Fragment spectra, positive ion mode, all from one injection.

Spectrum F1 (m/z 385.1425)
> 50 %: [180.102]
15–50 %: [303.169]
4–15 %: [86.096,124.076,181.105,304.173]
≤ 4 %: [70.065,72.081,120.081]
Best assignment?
Tentative formulas, best first: C17H25N2O6S+ 0.25. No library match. Retention time: 2.8 min.

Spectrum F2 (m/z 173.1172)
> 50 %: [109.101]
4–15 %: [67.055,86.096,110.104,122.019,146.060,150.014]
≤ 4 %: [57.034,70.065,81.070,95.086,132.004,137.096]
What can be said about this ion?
Likely formula C9H16O3 ([M+H]+, ion C9H17O3+). Retention time: 2.8 min.
Possible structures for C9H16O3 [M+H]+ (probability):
- FA 9:1+1O, O=CCCCCCCCC(=O)O: 11%
- 8-oxo-nonanoic acid, CC(=O)CCCCCCC(=O)O: 9%
- other: 80%
Peaks:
- 67.055 C5H7+ loss of C4H10O3
- 109.101 C8H13+ loss of CH2O2 + H2O

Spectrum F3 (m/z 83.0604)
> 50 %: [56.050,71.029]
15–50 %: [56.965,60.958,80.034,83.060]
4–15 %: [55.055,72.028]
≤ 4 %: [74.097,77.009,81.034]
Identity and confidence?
Ion formula C4H7N2+; adduct and structure open. A better scan would help confirm this. Some main peaks are unassigned, so the spectrum may be mixed. Retention time: 2.8 min.

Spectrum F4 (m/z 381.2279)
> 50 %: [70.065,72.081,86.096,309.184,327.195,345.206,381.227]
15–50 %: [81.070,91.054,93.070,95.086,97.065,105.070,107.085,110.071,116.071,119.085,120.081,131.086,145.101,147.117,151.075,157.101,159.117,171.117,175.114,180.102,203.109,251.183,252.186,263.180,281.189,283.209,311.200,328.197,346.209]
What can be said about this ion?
Losses from the precursor: 2 H2O to 345.206, 3 H2O to 327.195, C5H7NO3 to 252.186. Small ions: 171.117 C13H15+, 159.117 C12H15+, 157.101 C12H13+, 147.117 C11H15+, 145.101 C11H13+, 131.086 C10H11+, 120.081 C8H10N+, 119.085 C9H11+, 116.071 C5H10NO2+, 107.085 C8H11+, 105.070 C8H9+, 95.086 C7H11+, 93.070 C7H9+, 91.054 C7H7+, 86.096 C5H12N+, 81.070 C6H9+, 72.081 C4H10N+, 70.065 C4H8N+. Tentative formulas, best first: C22H29N4O2+ 0.49. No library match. Retention time: 2.8 min.

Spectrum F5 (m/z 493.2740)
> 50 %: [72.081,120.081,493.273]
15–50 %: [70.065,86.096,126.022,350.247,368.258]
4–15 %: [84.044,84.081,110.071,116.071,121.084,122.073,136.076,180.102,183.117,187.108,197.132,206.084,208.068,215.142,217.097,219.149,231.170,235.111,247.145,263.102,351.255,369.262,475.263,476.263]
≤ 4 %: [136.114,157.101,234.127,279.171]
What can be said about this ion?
Losses from the precursor: H2O to 475.263. Small ions: 120.081 C8H10N+, 116.071 C5H10NO2+, 86.096 C5H12N+, 84.081 C5H10N+, 84.044 C4H6NO+, 72.081 C4H10N+, 70.065 C4H8N+. Tentative formulas, best first: C22H41N2O10+ 0.45. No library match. Retention time: 2.9 min.

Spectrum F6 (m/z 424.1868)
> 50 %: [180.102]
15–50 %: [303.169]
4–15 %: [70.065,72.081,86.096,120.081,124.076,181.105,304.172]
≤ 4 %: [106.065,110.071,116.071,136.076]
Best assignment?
Small ions: 120.081 C8H10N+, 86.096 C5H12N+, 70.065 C4H8N+. Tentative formulas, best first: C23H26N3O5+ 0.32. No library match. Retention time: 2.8 min.

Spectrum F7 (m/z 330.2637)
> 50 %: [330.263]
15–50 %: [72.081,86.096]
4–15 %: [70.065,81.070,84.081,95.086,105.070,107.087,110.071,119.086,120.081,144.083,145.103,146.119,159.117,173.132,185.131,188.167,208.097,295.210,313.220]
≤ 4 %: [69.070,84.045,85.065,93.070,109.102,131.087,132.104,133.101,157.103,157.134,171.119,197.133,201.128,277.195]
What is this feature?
Ion formula probably C18H36NO4+. The call may need more than this one scan. Retention time: 2.8 min.
Peaks:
- 69.070 C5H9+
- 81.070 C6H9+
- 85.065 C5H9O+
- 93.070 C7H9+
- 95.086 C7H11+
- 105.070 C8H9+
- 107.087 C8H11+
- 109.102 C8H13+
- 119.086 C9H11+
- 133.101 C10H13+ loss of C8H23NO4
- 159.117 C12H15+ loss of C6H21NO4
- 173.132 C13H17+ loss of C5H19NO4
- 330.263 C18H36NO4+ precursor

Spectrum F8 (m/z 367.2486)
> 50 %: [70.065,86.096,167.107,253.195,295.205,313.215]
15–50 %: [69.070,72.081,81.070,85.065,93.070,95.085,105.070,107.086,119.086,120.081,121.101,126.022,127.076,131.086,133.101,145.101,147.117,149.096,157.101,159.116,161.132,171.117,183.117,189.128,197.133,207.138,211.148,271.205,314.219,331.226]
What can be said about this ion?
Losses from the precursor: 2 H2O to 331.226, 3 H2O to 313.215. Small ions: 161.132 C12H17+, 159.116 C12H15+, 157.101 C12H13+, 147.117 C11H15+, 145.101 C11H13+, 133.101 C10H13+, 131.086 C10H11+, 121.101 C9H13+, 120.081 C8H10N+, 119.086 C9H11+, 107.086 C8H11+, 105.070 C8H9+, 95.085 C7H11+, 93.070 C7H9+, 86.096 C5H12N+, 81.070 C6H9+, 72.081 C4H10N+, 70.065 C4H8N+, 69.070 C5H9+. Tentative formulas, best first: C22H31N4O+ 0.34. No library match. Retention time: 2.8 min.

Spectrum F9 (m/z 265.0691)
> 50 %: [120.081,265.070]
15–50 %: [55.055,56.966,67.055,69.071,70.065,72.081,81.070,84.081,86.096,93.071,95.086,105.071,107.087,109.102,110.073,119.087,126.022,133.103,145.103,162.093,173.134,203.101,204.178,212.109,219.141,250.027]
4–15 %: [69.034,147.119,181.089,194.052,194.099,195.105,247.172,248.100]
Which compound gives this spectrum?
Ion formula C12H10N4NaO2+; adduct and structure open. Another ion of the same compound would help confirm this. Retention time: 2.8 min.

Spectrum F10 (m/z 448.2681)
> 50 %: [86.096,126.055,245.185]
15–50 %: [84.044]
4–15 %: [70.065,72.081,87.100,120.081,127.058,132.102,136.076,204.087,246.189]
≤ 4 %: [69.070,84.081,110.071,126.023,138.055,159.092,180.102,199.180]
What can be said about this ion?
Small ions: 120.081 C8H10N+, 86.096 C5H12N+, 84.044 C4H6NO+, 70.065 C4H8N+. No confident formula. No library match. Retention time: 2.9 min.

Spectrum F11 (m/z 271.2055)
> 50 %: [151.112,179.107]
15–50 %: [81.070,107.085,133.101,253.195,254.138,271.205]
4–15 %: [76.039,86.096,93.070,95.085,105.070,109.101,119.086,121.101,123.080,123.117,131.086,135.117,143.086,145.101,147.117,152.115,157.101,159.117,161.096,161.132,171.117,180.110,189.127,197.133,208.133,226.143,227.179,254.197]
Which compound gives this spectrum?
Losses from the precursor: H2O to 253.195. Small ions: 171.117 C13H15+, 161.132 C12H17+, 159.117 C12H15+, 157.101 C12H13+, 147.117 C11H15+, 145.101 C11H13+, 135.117 C10H15+, 133.101 C10H13+, 123.117 C9H15+, 121.101 C9H13+, 109.101 C8H13+, 107.085 C8H11+, 105.070 C8H9+, 95.085 C7H11+, 93.070 C7H9+, 81.070 C6H9+. No confident formula. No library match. Retention time: 2.9 min.

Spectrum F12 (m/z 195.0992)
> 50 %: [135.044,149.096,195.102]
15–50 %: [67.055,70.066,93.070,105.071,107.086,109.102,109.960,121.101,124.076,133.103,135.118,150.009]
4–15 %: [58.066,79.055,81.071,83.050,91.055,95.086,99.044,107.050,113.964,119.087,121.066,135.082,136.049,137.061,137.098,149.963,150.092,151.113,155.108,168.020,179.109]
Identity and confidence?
Small ions: 155.108 C9H15O2+, 109.102 C8H13+, 95.086 C7H11+, 81.071 C6H9+, 67.055 C5H7+, 58.066 C3H8N+. No confident formula. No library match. Retention time: 2.8 min.

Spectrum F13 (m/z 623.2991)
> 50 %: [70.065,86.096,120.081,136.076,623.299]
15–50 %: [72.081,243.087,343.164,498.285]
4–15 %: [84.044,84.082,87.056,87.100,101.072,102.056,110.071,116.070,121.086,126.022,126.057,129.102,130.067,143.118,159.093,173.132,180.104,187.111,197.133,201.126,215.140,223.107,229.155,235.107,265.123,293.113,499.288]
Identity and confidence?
Small ions: 120.081 C8H10N+, 116.070 C5H10NO2+, 102.056 C4H8NO2+, 101.072 C4H9N2O+, 87.056 C3H7N2O+, 86.096 C5H12N+, 84.082 C5H10N+, 84.044 C4H6NO+, 72.081 C4H10N+, 70.065 C4H8N+. No confident formula. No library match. Retention time: 2.8 min.

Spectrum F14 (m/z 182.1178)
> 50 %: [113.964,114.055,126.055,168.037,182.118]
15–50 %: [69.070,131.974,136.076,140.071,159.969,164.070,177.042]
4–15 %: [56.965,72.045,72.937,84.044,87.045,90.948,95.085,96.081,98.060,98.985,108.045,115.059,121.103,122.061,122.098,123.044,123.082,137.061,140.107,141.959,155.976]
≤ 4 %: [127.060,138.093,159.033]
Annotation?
Likely formula C10H15NO2 ([M+H]+, ion C10H16NO2+). Retention time: 2.8 min.

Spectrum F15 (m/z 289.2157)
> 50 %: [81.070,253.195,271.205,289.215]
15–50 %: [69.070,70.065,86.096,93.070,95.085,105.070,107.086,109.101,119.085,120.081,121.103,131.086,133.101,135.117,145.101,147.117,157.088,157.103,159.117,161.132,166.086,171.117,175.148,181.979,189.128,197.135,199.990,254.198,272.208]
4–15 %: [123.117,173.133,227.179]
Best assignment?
Losses from the precursor: H2O to 271.205, 2 H2O to 253.195. Small ions: 173.133 C13H17+, 161.132 C12H17+, 159.117 C12H15+, 147.117 C11H15+, 145.101 C11H13+, 135.117 C10H15+, 133.101 C10H13+, 131.086 C10H11+, 123.117 C9H15+, 119.085 C9H11+, 109.101 C8H13+, 107.086 C8H11+, 105.070 C8H9+, 95.085 C7H11+, 93.070 C7H9+, 86.096 C5H12N+, 81.070 C6H9+, 70.065 C4H8N+, 69.070 C5H9+. No confident formula. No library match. Retention time: 2.9 min.

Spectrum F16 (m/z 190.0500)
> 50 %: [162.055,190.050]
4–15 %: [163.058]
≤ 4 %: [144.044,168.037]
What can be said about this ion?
[M+H]+ of C10H7NO3; best candidate, uncertain: Kynurenic acid, O=C(O)c1cc(=O)c2ccccc2[nH]1. Class: Quinolines and derivatives. Retention time: 2.8 min.
Possible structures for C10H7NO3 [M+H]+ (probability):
- Kynurenic acid, O=C(O)c1cc(=O)c2ccccc2[nH]1: 55%
- 8-hydroxy-2-quinolinecarboxylic acid, O=C(O)c1ccc2cccc(O)c2n1: 5%
- other: 40%
Peaks:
- 162.055 C9H8NO2+ loss of CO
- 190.050 C10H8NO3+ precursor

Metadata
Organism: Mus musculus
Instrument: Q-Exactive
Preparation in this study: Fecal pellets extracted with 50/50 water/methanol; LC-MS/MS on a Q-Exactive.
Medium: high-fat diet
Latitude and longitude as deposited: 32.84 N, 117.26 W
Material: feces
Setting: On counter
Extract: 50/50 water/methanol
Treatment: room air control
Dose: 4 weeks
Time: collection 8
Cage: 11
Genotype: LDLR knockout
Data set: Mouse Fecal Metabolites
Keywords: Mouse, Fecal, Feces
